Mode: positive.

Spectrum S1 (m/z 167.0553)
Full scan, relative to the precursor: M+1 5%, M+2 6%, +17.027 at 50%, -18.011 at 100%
LARGE, over 30%: 167.0554 [precursor]. MEDIUM, 5 to 30%: 149.0449 [C5H9O5+ loss of H2O]. SMALL, up to 5%: 91.0580 / 121.0166 / 139.0272 / 144.0323 / 149.0240 / 151.0242 [C4H7O6+ loss of CH4] / 162.0425.
-> [M+H]+ of C5H10O6; best candidate, uncertain: Xylonic acid, O=C(O)C(O)C(O)C(O)CO. Observed at 99 s.
Structure candidates for C5H10O6 [M+H]+, most likely first: Xylonic acid, O=C(O)C(O)C(O)C(O)CO, p=0.70; something else, p=0.30

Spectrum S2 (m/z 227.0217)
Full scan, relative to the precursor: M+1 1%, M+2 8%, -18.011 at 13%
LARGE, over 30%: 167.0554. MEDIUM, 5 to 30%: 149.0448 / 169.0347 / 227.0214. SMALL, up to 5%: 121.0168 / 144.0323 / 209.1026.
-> Reads as siloxane background ion. Observed at 93 s.

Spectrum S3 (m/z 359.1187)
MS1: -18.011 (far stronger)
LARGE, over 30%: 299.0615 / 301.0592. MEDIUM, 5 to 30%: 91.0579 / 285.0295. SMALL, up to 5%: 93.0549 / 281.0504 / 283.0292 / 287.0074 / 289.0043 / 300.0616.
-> Reads as siloxane background ion. Observed at 93 s.

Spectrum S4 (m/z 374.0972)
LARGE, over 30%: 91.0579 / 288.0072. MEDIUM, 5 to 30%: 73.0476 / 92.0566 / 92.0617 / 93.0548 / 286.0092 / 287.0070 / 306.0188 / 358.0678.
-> Tentative formulas, best first: C15H18F2N3O4S+ 0.55. If right, neutral C15H17F2N3O4S, [M+H]+. If C15H18F2N3O4S+: fragments: 358.0678 C14H14F2N3O4S+, 286.0092 C10H6F2N3O3S+, 93.0548 C3H9O3+, 91.0579 C4H11S+. Observed at 96 s.

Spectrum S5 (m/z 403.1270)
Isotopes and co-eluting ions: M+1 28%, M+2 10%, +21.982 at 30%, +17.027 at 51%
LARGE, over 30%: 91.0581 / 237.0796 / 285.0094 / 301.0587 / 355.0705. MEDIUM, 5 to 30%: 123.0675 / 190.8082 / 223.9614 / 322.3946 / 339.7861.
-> Ion formula probably C21H20N2NaO5+. Another ion of the same compound would help confirm this. Some main peaks are unassigned, so the spectrum may be mixed. Observed at 97 s.

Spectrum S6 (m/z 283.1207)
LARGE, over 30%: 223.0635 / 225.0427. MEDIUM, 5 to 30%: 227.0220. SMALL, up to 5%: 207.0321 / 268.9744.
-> Reads as siloxane background ion. Observed at 93 s.

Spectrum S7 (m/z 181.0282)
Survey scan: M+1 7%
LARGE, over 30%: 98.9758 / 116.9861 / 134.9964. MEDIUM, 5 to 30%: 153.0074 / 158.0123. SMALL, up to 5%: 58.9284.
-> Likely calcium adduct ion: CaC6H9N2O2+. Observed at 106 s.

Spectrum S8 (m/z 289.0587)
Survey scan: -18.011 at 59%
LARGE, over 30%: 229.0013 [C8H6ClN2O4+ loss of C3H8O] / 229.0205 / 247.0118 [C8H8ClN2O5+ loss of C3H6]. MEDIUM, 5 to 30%: 139.1188 / 230.9984.
-> Ion formula probably C11H14ClN2O5+. This scan alone may not settle the call. Observed at 97 s.

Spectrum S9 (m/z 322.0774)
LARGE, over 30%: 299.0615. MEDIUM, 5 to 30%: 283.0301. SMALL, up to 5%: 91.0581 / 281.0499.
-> Reads as siloxane background ion. Observed at 100 s.

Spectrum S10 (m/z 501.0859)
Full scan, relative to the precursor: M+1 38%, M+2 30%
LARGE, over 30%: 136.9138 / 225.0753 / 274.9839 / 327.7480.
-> Ion formula probably C23H21F3KN2O3S+. Another ion of the same compound would help confirm this. Observed at 105 s.

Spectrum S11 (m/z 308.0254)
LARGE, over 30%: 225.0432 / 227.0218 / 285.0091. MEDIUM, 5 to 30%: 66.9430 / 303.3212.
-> Reads as siloxane background ion. Observed at 95 s.

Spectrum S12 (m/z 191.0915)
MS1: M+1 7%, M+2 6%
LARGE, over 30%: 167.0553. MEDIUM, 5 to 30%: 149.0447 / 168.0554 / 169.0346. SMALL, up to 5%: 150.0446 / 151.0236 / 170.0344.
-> Reads as siloxane background ion. Observed at 93 s.

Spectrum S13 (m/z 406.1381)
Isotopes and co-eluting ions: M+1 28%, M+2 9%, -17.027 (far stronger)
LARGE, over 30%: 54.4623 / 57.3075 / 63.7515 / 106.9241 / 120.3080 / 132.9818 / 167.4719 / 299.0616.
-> Reads as siloxane background ion. This scan alone may not settle the call. Observed at 105 s.

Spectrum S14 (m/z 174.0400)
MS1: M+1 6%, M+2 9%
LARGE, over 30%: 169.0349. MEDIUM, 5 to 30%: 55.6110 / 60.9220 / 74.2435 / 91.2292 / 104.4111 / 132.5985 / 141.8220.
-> Ion formula probably C6H8NO5+. Some main peaks are unassigned, so the spectrum may be mixed. Observed at 100 s.

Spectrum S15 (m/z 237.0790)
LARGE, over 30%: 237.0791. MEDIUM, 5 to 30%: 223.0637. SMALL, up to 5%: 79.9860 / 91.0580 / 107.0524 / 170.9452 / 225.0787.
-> Reads as siloxane background ion. Observed at 97 s.

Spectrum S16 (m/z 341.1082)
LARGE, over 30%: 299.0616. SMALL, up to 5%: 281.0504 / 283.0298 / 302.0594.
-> Reads as siloxane background ion. Observed at 94 s.

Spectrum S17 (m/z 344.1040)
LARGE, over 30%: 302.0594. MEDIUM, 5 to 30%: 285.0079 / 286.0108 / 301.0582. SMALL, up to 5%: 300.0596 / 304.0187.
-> Tentative formulas, best first: C18H19NO4P+ 0.12. Observed at 94 s.

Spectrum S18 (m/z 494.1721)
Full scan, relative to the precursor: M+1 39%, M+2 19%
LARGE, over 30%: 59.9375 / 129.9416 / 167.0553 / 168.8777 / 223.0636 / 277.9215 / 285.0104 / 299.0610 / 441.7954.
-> Reads as siloxane background ion. This scan alone may not settle the call. Observed at 93 s.

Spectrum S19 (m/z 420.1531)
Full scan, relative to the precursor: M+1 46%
LARGE, over 30%: 69.0251 / 102.9087 / 171.1370 / 177.0060 / 194.8772 / 223.0627 [C14H9NO2+•] / 299.0634 [C13H12N2NaO5+].
-> Ion formula probably C21H23N3NaO5+. This scan alone may not settle the call. Observed at 96 s.
Structure candidates for C21H23N3O5 [M+Na]+, most likely first: Abexinostat, CN(C)Cc1c(C(=O)NCCOc2ccc(C(=O)NO)cc2)oc2ccccc12, p=0.10; something else, p=0.90

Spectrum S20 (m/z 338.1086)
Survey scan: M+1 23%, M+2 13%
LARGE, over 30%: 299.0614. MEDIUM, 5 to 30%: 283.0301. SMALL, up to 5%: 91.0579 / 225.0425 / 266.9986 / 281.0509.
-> Reads as siloxane background ion. Observed at 97 s.

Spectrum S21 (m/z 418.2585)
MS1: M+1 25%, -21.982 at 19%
LARGE, over 30%: 135.0807 [C9H11O+] / 191.1067 [C12H15O2+] / 209.1166 / 358.0701. MEDIUM, 5 to 30%: 73.9947 / 274.9271.
-> Likely formula C24H32O5 ([M+NH4]+, ion C24H36NO5+). Class: Benzene and substituted derivatives. This scan alone may not settle the call. Observed at 105 s.
Structure candidates for C24H32O5 [M+NH4]+, most likely first: CCCOCC(O)COc1ccc(C(C)(C)c2ccc(OCC3CO3)cc2)cc1, p=0.24; CC(C)OCC(O)COc1ccc(C(C)(C)c2ccc(OCC3CO3)cc2)cc1 (in silico), p=0.14; something else, p=0.62

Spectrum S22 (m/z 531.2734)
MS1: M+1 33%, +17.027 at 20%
LARGE, over 30%: 119.0858 [C9H11+]. MEDIUM, 5 to 30%: 51.9364 / 327.7990 / 387.1837 [C22H27O6+] / 398.3973.
-> Ion formula probably C33H39O6+. This scan alone may not settle the call. Observed at 100 s.

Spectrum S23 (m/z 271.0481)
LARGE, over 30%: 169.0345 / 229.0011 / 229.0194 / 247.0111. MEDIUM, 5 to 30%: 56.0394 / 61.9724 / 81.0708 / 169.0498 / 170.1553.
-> Ion formula probably C11H12ClN2O4+. Another ion of the same compound would help confirm this. Some main peaks are unassigned, so the spectrum may be mixed. Observed at 96 s.

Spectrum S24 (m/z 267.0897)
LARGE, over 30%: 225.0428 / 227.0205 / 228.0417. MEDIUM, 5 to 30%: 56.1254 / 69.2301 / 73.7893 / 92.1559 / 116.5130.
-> Reads as siloxane background ion. Observed at 104 s.

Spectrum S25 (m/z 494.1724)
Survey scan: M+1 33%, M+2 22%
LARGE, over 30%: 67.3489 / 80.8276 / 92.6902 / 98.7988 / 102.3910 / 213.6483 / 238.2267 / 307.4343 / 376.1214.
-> Reads as siloxane background ion. This scan alone may not settle the call. Observed at 104 s.

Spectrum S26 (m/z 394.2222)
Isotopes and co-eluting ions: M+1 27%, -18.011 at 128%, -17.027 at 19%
LARGE, over 30%: 209.1168 [C12H17O3+ (piece *C(C)(C)c1ccc(OCC(O)CO)cc1)]. MEDIUM, 5 to 30%: 66.2912 / 75.7976 / 78.2736 / 82.2519 / 96.4216 / 135.0805 [C9H11O+] / 186.8082 / 233.3824.
-> Likely Bisphenol A bis(2,3-dihydroxypropyl) ether, CC(C)(c1ccc(OCC(O)CO)cc1)c1ccc(OCC(O)CO)cc1 (C21H28O6, [M+NH4]+). Class: Benzene and substituted derivatives. Observed at 105 s.
Structure candidates for C21H28O6 [M+NH4]+, most likely first: Bisphenol A bis(2,3-dihydroxypropyl) ether, CC(C)(c1ccc(OCC(O)CO)cc1)c1ccc(OCC(O)CO)cc1, p=0.81; something else, p=0.19

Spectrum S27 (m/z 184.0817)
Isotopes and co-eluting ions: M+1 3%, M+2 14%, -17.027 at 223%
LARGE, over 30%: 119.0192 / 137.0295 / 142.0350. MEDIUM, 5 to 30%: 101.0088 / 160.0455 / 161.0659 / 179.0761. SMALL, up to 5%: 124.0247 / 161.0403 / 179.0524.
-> Likely magnesium adduct ion: MgC7H14NO3+. Observed at 98 s.

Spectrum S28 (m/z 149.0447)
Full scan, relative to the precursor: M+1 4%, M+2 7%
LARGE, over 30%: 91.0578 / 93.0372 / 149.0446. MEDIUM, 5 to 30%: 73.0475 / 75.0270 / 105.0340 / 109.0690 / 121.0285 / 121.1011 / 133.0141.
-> The ion is C5H9O5+. Another ion of the same compound would help confirm this. Observed at 99 s.

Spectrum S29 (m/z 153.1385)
LARGE, over 30%: 153.1385 [precursor]. SMALL, up to 5%: 69.0903 / 83.0610 [C4H7N2+ loss of C5H10] / 108.0814 [C7H10N+ loss of C2H7N] / 109.0771 [C6H9N2+ loss of C3H8] / 122.9085 / 124.0995 / 126.0901.
-> Ion formula probably C9H17N2+. The spectrum may be mixed. Observed at 101 s.

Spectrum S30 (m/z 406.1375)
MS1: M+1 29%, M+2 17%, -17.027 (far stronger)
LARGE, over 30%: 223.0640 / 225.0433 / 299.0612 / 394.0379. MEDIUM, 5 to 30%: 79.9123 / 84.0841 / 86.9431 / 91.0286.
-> Reads as siloxane background ion. This scan alone may not settle the call. Observed at 94 s.

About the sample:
Source: Homo sapiens
Acquired on: Thermo Scientific Q Exactive Orbitrap
Method: lipidomics positive mode
Clinical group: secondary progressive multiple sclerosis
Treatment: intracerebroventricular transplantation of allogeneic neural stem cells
Material: cerebrospinal fluid
Time: run-in end (before transplantation)
Sample: time group: REND
Title: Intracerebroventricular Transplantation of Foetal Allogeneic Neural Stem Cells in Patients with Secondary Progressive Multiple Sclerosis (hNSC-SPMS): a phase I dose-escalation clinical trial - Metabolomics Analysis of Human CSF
